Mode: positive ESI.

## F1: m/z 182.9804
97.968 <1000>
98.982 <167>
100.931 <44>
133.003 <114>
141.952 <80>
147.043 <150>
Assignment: Likely inorganic or metal-containing ion. This scan alone may not settle the call. RT 2249 s.

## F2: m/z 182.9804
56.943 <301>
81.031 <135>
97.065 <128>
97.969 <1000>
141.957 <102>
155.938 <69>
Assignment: Likely inorganic or metal-containing ion. RT 2165 s.

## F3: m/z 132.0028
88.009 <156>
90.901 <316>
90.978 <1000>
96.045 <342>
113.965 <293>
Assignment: Likely inorganic or metal-containing ion. This scan alone may not settle the call. RT 2189 s.

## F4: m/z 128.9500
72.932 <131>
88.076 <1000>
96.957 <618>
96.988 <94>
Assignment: Tentative composition C2H3Cl2O2+. This scan alone may not settle the call. RT 2082 s.

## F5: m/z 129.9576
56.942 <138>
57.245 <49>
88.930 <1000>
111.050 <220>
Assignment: Likely inorganic or metal-containing ion. This scan alone may not settle the call. RT 2096 s.

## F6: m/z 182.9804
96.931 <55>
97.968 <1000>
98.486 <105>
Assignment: Likely inorganic or metal-containing ion. This scan alone may not settle the call. RT 2367 s.

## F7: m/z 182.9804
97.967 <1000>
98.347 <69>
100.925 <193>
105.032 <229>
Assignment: Likely inorganic or metal-containing ion. This scan alone may not settle the call. RT 2154 s.

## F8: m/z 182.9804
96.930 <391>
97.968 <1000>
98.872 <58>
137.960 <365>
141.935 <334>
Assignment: Likely inorganic or metal-containing ion. This scan alone may not settle the call. RT 2219 s.

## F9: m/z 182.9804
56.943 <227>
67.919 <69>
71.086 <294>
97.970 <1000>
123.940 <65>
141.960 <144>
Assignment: Likely inorganic or metal-containing ion. RT 2137 s.

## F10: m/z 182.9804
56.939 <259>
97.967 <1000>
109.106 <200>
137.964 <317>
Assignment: Likely inorganic or metal-containing ion. This scan alone may not settle the call. RT 2391 s.

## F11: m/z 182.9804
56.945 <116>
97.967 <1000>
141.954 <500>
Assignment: Likely inorganic or metal-containing ion. RT 2392 s.

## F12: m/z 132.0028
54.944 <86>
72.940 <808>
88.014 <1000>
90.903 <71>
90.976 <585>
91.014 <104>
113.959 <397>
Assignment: Likely inorganic or metal-containing ion. This scan alone may not settle the call. RT 2162 s.

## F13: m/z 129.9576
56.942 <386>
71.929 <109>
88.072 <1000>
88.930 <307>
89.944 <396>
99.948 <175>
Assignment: Likely inorganic or metal-containing ion. RT 2184 s.

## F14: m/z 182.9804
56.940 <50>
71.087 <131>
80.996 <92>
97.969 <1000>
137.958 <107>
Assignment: Likely inorganic or metal-containing ion. This scan alone may not settle the call. RT 2331 s.

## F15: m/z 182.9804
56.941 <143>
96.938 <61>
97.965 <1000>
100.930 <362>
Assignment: Likely inorganic or metal-containing ion. RT 2307 s.

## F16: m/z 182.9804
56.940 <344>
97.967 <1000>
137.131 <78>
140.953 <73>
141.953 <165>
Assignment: Likely inorganic or metal-containing ion. RT 2110 s.

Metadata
Sample origin: Streptomyces sp.
MS platform: 6530A Q-TOF LC/MS
Study design: Extracts of environmental Streptomyces and Nocardia actinobacterial isolates from Mexico were profiled by LC-MS/MS for natural products discovery. The design is a survey of isolates without treatment groups.
Latitude and longitude as deposited: 18.06 N, 89.48 W
Strain: KL109B
Title: Mexican Actinobacterial Isolates
